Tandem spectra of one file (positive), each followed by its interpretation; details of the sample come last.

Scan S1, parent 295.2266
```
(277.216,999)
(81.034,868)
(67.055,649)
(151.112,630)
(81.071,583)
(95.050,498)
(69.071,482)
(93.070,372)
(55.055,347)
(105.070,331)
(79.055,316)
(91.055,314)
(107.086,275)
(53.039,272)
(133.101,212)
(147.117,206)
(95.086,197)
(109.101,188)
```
A weak lead: FA 18:3;O, C18H30O3, [M+H]+. Collision energy 27.5.
Annotated peaks: 53.039: C4H5+ | 55.055: C4H7+ | 67.055: C5H7+ | 69.071: C5H9+ | 79.055: C6H7+ | 81.034: C5H5O+ | 81.071: C6H9+ | 91.055: C7H7+ | 93.070: C7H9+ | 95.050: C6H7O+ | 95.086: C7H11+ | 105.070: C8H9+ | 107.086: C8H11+ | 109.101: C8H13+ | 133.101: C10H13+ | 147.117: C11H15+ | 151.112: C10H15O+ | 277.216: C18H29O2+ loss of H2O

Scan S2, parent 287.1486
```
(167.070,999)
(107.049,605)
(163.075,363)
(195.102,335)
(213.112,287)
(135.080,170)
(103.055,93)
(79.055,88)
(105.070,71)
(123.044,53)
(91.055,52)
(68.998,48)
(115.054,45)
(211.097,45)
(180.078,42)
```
[M+H]+ of C14H22O6; a weak lead is COc1cc(CCCO)cc(OC)c1OC(CO)CO or something close to it. Collision energy 27.5.
Annotated peaks: 68.998: C3HO2+ | 79.055: C6H7+ | 91.055: C7H7+ | 103.055: C8H7+ | 105.070: C8H9+ | 107.049: C7H7O+ | 115.054: C9H7+ | 123.044: C7H7O2+ | 135.080: C9H11O+ | 167.070: C9H11O3+ | 195.102: C11H15O3+ loss of C3H8O3 | 211.097: C11H15O4+ loss of C3H8O2 | 213.112: C11H17O4+ loss of C3H6O2
Candidates for C14H22O6 [M+H]+, with the chance of each: COc1cc(CCCO)cc(OC)c1OC(CO)CO 0.37 | none of these 0.63

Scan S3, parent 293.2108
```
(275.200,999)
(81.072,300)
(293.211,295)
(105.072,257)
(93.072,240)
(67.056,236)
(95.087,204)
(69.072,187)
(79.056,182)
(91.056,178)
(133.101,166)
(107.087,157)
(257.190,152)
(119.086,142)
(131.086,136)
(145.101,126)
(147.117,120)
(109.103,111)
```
Likely formula C18H28O3 ([M+H]+, ion C18H29O3+). Collision energy 27.5.

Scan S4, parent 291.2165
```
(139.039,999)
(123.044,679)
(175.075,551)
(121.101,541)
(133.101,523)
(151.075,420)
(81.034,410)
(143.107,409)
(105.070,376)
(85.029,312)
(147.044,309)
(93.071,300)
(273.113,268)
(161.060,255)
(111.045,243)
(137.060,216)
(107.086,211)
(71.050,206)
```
Tentative composition C15H31O5+. Collision energy 27.5.
Annotated peaks: 71.050: C4H7O+ | 81.034: C5H5O+ | 85.029: C4H5O2+ | 93.071: C7H9+ | 105.070: C8H9+ | 107.086: C8H11+ | 111.045: C6H7O2+ | 121.101: C9H13+ | 123.044: C7H7O2+ | 133.101: C10H13+ | 137.060: C8H9O2+ | 143.107: C8H15O2+ | 151.075: C9H11O2+

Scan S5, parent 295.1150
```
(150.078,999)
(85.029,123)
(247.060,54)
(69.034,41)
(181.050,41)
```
By mass alone: 150.078 C6H8N5+, 85.029 C4H5O2+. Formula candidates: C11H15N6O4+ (score 0.45, explains 73%). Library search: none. Collision energy 27.5.

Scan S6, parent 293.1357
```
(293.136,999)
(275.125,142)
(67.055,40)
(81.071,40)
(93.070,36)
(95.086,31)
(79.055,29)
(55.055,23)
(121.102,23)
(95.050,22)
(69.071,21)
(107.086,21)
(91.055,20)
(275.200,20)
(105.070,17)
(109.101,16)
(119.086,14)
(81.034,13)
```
Tentative composition C14H22NaO5+. Collision energy 27.5.
Annotated peaks: 55.055: C4H7+ | 67.055: C5H7+ | 69.071: C5H9+ | 79.055: C6H7+ | 81.034: C5H5O+ | 81.071: C6H9+ | 91.055: C7H7+ | 93.070: C7H9+ | 95.050: C6H7O+ | 95.086: C7H11+ | 105.070: C8H9+ | 107.086: C8H11+ | 109.101: C8H13+ | 119.086: C9H11+ | 121.102: C9H13+ | 275.125: C14H20NaO4+ loss of H2O | 293.136: C14H22NaO5+ precursor

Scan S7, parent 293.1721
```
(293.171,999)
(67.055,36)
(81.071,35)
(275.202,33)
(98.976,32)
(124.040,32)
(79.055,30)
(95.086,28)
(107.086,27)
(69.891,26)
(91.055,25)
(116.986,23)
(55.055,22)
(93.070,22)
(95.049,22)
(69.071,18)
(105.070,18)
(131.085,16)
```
Tentative composition C15H26NaO4+. Collision energy 27.5.
Annotated peaks: 55.055: C4H7+ | 67.055: C5H7+ | 69.071: C5H9+ | 79.055: C6H7+ | 81.071: C6H9+ | 91.055: C7H7+ | 93.070: C7H9+ | 95.049: C6H7O+ | 95.086: C7H11+ | 105.070: C8H9+ | 107.086: C8H11+ | 131.085: C10H11+ | 293.171: C15H26NaO4+ precursor

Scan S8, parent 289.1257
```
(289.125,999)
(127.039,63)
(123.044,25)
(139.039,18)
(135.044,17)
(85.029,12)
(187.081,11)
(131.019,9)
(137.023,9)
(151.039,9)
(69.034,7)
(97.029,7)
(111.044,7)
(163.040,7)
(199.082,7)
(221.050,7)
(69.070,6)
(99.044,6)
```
By mass alone: 123.044 C7H7O2+, 99.044 C5H7O2+, 97.029 C5H5O2+, 85.029 C4H5O2+, 69.070 C5H9+, 69.034 C4H5O+. Formula candidates: C11H22NaO7+ (score 0.23, explains 82%). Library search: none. Collision energy 27.5.

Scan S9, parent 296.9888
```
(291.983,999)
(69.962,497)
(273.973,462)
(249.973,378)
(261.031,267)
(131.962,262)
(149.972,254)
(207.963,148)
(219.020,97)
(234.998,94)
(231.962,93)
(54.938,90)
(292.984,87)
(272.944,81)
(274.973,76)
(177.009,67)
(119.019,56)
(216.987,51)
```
Reads as inorganic or metal-containing ion. Collision energy 27.5.

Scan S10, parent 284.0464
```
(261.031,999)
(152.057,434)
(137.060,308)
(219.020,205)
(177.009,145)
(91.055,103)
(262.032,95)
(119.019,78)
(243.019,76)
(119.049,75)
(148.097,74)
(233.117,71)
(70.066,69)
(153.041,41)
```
By mass alone: 91.055 C7H7+. Formula: undetermined. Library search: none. Collision energy 27.5.

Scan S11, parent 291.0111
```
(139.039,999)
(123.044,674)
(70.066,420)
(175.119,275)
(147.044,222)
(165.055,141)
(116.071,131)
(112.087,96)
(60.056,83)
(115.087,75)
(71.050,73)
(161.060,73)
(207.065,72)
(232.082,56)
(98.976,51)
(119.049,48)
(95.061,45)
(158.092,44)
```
By mass alone: 139.039 C7H7O3+, 123.044 C7H7O2+. Formula: undetermined. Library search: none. Collision energy 27.5.

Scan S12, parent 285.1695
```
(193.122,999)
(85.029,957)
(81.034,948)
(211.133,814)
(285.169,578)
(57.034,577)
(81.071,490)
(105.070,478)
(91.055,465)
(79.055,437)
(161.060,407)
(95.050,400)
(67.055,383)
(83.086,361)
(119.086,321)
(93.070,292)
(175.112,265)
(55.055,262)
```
Likely formula C15H24O5 ([M+H]+, ion C15H25O5+). Likely class: Fatty Acyls. Collision energy 27.5.
Annotated peaks: 55.055: C4H7+ | 57.034: C3H5O+ | 67.055: C5H7+ | 79.055: C6H7+ | 81.034: C5H5O+ | 81.071: C6H9+ | 83.086: C6H11+ | 85.029: C4H5O2+ | 91.055: C7H7+ | 93.070: C7H9+ | 95.050: C6H7O+ | 105.070: C8H9+ | 119.086: C9H11+ | 175.112: C12H15O+ | 193.122: C12H17O2+ loss of C3H8O3 | 211.133: C12H19O3+ loss of C3H6O2 | 285.169: C15H25O5+ precursor
Candidates for C15H24O5 [M+H]+, with the chance of each: O=C(CCCCCCCc1ccco1)OCC(O)CO (in silico) 0.11 | CCC=CCC1C(=O)CCC1CC(=O)OCC(O)CO 0.10 | none of these 0.79

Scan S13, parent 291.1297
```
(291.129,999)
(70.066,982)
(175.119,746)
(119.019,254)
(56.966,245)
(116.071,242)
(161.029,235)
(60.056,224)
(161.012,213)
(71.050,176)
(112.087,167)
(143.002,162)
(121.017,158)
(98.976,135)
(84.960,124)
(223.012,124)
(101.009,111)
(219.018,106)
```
Likely formula C10H18N4O6 ([M+H]+, ion C10H19N4O6+). Likely class: Carboxylic acids and derivatives. Collision energy 27.5.
Annotated peaks: 70.066: C4H8N+ | 71.050: C4H7O+ | 112.087: C5H10N3+ | 116.071: C5H10NO2+ | 175.119: C6H15N4O2+ | 291.129: C10H19N4O6+ precursor
Candidates for C10H18N4O6 [M+H]+, with the chance of each: Argininosuccinic acid, N=C(NCCCC(N)C(=O)O)NC(CC(=O)O)C(=O)O 0.25 | N=C(N)NCCCC(NC(=O)CC(O)C(=O)O)C(=O)O 0.08 | none of these 0.67

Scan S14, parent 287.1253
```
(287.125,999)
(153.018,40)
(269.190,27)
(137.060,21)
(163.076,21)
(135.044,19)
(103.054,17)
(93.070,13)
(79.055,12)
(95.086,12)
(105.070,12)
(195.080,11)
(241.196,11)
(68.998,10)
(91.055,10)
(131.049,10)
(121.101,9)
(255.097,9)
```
Tentative composition C15H20NaO4+. Collision energy 27.5.
Annotated peaks: 68.998: C3HO2+ | 79.055: C6H7+ | 91.055: C7H7+ | 93.070: C7H9+ | 95.086: C7H11+ | 103.054: C8H7+ | 105.070: C8H9+ | 121.101: C9H13+ | 131.049: C9H7O+ | 135.044: C8H7O2+ | 137.060: C8H9O2+ | 153.018: C7H5O4+ | 163.076: C10H11O2+ | 195.080: C14H11O+ loss of CH9NaO3 | 287.125: C15H20NaO4+ precursor
Candidates for C15H20O4 [M+Na]+, with the chance of each: Michelenolide, C=C1C(=O)OC2C1CCC1(C)OC1CCC1(C)OC21 0.10 | 11,13-Dehydroeriolin, C=C1C(=O)OC2CC3(C)OC3CCC3(C)OC3CC12 0.04 | none of these 0.86

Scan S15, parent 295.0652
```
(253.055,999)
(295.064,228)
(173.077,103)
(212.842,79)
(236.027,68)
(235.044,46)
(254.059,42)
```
Mass differences fit C2H2O to 253.055. Formula candidates: C9H12N4NaO6+ (score 0.11, explains 59%). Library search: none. Collision energy 27.5.

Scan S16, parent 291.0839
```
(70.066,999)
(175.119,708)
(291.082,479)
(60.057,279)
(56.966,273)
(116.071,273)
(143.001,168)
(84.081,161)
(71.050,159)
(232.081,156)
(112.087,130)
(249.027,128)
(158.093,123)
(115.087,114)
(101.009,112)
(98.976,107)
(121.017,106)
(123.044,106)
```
By mass alone: 158.093 C6H12N3O2+, 123.044 C7H7O2+, 116.071 C5H10NO2+, 115.087 C5H11N2O+, 112.087 C5H10N3+, 84.081 C5H10N+. Often a marker: 84.081 (lysine or pipecolate immonium); isomers are possible. Formula: undetermined. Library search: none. Collision energy 27.5.

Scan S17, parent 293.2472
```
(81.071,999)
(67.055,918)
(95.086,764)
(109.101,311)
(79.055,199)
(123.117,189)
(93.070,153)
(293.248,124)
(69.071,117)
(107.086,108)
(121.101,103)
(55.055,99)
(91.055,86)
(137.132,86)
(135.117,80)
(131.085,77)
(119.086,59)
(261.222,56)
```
A weak lead: FA 18:3 methyl ester, C19H32O2, [M+H]+. Collision energy 27.5.
Annotated peaks: 55.055: C4H7+ | 67.055: C5H7+ | 69.071: C5H9+ | 79.055: C6H7+ | 81.071: C6H9+ | 91.055: C7H7+ | 93.070: C7H9+ | 95.086: C7H11+ | 107.086: C8H11+ | 109.101: C8H13+ | 119.086: C9H11+ | 121.101: C9H13+ | 123.117: C9H15+ | 131.085: C10H11+ | 135.117: C10H15+ | 137.132: C10H17+ | 261.222: C18H29O+ loss of CH4O | 293.248: C19H33O2+ precursor

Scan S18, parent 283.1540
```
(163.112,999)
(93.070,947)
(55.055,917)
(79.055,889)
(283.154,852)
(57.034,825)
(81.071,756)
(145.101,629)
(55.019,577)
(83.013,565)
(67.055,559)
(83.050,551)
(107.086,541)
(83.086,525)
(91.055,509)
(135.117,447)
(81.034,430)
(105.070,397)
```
Likely formula C15H22O5 ([M+H]+, ion C15H23O5+). Collision energy 27.5.
Annotated peaks: 55.019: C3H3O+ | 55.055: C4H7+ | 57.034: C3H5O+ | 67.055: C5H7+ | 79.055: C6H7+ | 81.034: C5H5O+ | 81.071: C6H9+ | 83.013: C4H3O2+ | 83.050: C5H7O+ | 83.086: C6H11+ | 91.055: C7H7+ | 93.070: C7H9+ | 105.070: C8H9+ | 107.086: C8H11+ | 135.117: C10H15+ | 145.101: C11H13+ | 163.112: C11H15O+ | 283.154: C15H23O5+ precursor

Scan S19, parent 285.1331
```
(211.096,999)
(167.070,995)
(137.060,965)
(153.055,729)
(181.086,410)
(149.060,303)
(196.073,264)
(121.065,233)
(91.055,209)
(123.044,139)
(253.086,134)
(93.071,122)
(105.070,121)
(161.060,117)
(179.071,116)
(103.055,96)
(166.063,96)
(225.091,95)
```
Likely formula C14H20O6 ([M+H]+, ion C14H21O6+). Collision energy 27.5.
Annotated peaks: 91.055: C7H7+ | 93.071: C7H9+ | 103.055: C8H7+ | 105.070: C8H9+ | 121.065: C8H9O+ | 123.044: C7H7O2+ | 137.060: C8H9O2+ | 149.060: C9H9O2+ | 153.055: C8H9O3+ | 167.070: C9H11O3+ | 179.071: C10H11O3+ | 181.086: C10H13O3+ | 196.073: C10H12O4+• | 211.096: C11H15O4+ loss of C3H6O2

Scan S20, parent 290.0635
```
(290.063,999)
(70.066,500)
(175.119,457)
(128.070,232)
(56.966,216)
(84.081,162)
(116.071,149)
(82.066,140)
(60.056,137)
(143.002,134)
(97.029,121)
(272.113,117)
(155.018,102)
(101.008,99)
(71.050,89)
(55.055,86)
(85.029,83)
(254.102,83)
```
By mass alone: 128.070 C6H10NO2+, 116.071 C5H10NO2+, 97.029 C5H5O2+, 85.029 C4H5O2+, 84.081 C5H10N+, 82.066 C5H8N+, 71.050 C4H7O+, 55.055 C4H7+. Often a marker: 84.081 (lysine or pipecolate immonium); isomers are possible. Formula: undetermined. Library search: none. Collision energy 27.5.

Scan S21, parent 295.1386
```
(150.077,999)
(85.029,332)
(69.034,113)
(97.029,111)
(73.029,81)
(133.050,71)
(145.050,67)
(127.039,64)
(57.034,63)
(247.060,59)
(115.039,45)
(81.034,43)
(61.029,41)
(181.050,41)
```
Likely formula C12H22O8 ([M+H]+, ion C12H23O8+). Some main peaks are unassigned, so the spectrum may be mixed. Collision energy 27.5.

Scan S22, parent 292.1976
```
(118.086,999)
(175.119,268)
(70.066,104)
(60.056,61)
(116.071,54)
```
Formula: undetermined. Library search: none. Collision energy 27.5.

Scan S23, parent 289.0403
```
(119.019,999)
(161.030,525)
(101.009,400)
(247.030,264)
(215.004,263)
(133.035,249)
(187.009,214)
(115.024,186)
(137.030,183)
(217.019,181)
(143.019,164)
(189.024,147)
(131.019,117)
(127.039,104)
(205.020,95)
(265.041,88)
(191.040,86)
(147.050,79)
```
Mass differences fit C2H2O to 247.030. Formula: undetermined. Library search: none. Collision energy 27.5.

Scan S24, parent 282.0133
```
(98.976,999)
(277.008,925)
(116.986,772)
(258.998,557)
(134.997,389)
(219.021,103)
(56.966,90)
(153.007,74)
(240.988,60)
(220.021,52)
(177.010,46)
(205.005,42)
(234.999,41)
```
Probably not a sample metabolite as such: calcium adduct ion, CaC6H12NO9+. Collision energy 27.5.

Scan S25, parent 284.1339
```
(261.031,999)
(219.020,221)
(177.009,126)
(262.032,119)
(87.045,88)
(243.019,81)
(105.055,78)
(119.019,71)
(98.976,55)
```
By mass alone: 105.055 C4H9O3+, 87.045 C4H7O2+. Formula: undetermined. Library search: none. Collision energy 27.5.

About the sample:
Source given for the study: Callistemon rigidus
Acquired on: Q Exactive
Data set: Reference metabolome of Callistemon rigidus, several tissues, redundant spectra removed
